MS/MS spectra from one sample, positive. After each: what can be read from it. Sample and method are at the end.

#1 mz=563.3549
(59.0495, 2451) C3H7O+;(67.0548, 1426) C5H7+;(81.0701, 1631) C6H9+;(87.0808, 1193) C5H11O+;(89.0595, 2412);(95.0856, 2109) C7H11+;(109.1014, 1768) C8H13+;(121.1012, 1432) C9H13+;(143.1070, 1433) C8H15O2+;(227.2010, 1633) C14H27O2+;(309.2786, 2803) C20H37O2+;(443.3136, 2410);(503.3317, 3955);(563.3539, 10000) C30H52NaO8+ precursor
Annotation: Ion C30H52NaO8+, likely [M+Na]+ of C30H52O8; structure open. (p = 0.89). Elutes at 495 s.

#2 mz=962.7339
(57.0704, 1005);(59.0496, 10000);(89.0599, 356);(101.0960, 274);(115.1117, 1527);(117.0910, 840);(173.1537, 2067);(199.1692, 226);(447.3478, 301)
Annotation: Low-mass fragments fit 173.1537 C10H21O2+, 117.0910 C6H13O2+, 115.1117 C7H15O+, 59.0496 C3H7O+, 57.0704 C4H9+. Formula: undetermined. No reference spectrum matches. Elutes at 497 s.

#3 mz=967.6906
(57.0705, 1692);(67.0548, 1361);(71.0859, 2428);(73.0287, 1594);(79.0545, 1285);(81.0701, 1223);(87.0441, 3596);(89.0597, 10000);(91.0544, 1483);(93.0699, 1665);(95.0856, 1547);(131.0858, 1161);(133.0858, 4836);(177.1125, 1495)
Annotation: Low-mass fragments fit 131.0858 C10H11+, 95.0856 C7H11+, 93.0699 C7H9+, 91.0544 C7H7+, 89.0597 C4H9O2+, 87.0441 C4H7O2+, 81.0701 C6H9+, 79.0545 C6H7+, 73.0287 C3H5O2+, 71.0859 C5H11+, 67.0548 C5H7+, 57.0705 C4H9+. Often a marker: 89.0597 (polyethylene glycol unit); isomers are possible. Formula: undetermined. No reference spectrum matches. Elutes at 498 s.

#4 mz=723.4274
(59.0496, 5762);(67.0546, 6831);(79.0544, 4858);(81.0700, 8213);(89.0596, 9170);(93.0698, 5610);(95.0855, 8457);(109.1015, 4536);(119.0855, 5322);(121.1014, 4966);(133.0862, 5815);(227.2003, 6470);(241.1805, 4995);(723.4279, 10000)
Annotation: Low-mass fragments fit 121.1014 C9H13+, 119.0855 C9H11+, 109.1015 C8H13+, 95.0855 C7H11+, 93.0698 C7H9+, 89.0596 C4H9O2+, 81.0700 C6H9+, 79.0544 C6H7+, 67.0546 C5H7+, 59.0496 C3H7O+. Often a marker: 89.0596 (polyethylene glycol unit); isomers are possible. Tentative formulas, best first: C34H63N2O14+ (score 0.13, explains 96%); C39H63O12+ (score 0.10, explains 96%). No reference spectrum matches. Elutes at 499 s.

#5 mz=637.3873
(57.0705, 3145) C4H9+;(67.0546, 3887) C5H7+;(73.0287, 2822) C3H5O2+;(81.0701, 3877) C6H9+;(89.0597, 7466) C4H9O2+;(93.0698, 3577) C7H9+;(95.0858, 4812) C7H11+;(109.1012, 3430) C8H13+;(121.1011, 3264) C9H13+;(133.0856, 4470);(133.1014, 2920);(309.2782, 8311) C20H37O2+;(577.3677, 4890);(637.3901, 10000) C33H58NaO10+ precursor
Annotation: Best ion formula, uncertain: C33H58NaO10+. (p = 0.52). Elutes at 506 s.

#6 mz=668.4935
(57.0704, 277);(59.0496, 422) C3H7O+;(69.0701, 343);(71.0859, 311);(87.0440, 528) C4H7O2+;(89.0598, 1224) C4H9O2+;(103.0391, 1249) C4H7O3+;(133.0856, 594);(311.2939, 10000) C20H39O2+;(312.2967, 972)
Annotation: Likely CCCCCCCCCCCCCCCCCC(=O)OCCOCCOCCOCCOCCOCCOCCOCC(=O)O or a close isomer (C34H66O11, [M+NH4]+). Class: Carboxylic acids and derivatives. (p = 0.70). Elutes at 511 s.
Chance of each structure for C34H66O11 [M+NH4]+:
CCCCCCCCCCCCCCCCCC(=O)OCCOCCOCCOCCOCCOCCOCCOCC(=O)O, p=0.70
not listed, p=0.30

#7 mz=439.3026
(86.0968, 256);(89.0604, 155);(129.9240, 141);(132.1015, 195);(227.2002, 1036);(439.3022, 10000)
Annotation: Low-mass fragments fit 89.0604 C4H9O2+, 86.0968 C5H12N+. Often a marker: 86.0968 (leucine or isoleucine immonium); isomers are possible. Formula: undetermined. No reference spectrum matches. Elutes at 512 s.

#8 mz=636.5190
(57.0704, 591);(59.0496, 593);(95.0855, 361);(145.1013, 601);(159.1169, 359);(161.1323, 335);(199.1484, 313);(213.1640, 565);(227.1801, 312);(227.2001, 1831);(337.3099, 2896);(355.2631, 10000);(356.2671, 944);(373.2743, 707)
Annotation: Composition C38H70NO6+; not identified further. Much of the strong signal is not assigned to this ion. Elutes at 537 s.

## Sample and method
Organism or sample type: Homo sapiens
Mass spectrometer: Q Exactive
Study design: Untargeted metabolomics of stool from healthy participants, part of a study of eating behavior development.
Sample metadata: extract: ethanol-water (9:1); material: stool; method: C18 RP-UHPLC, Q Exactive, positive mode; clinical group: healthy
Data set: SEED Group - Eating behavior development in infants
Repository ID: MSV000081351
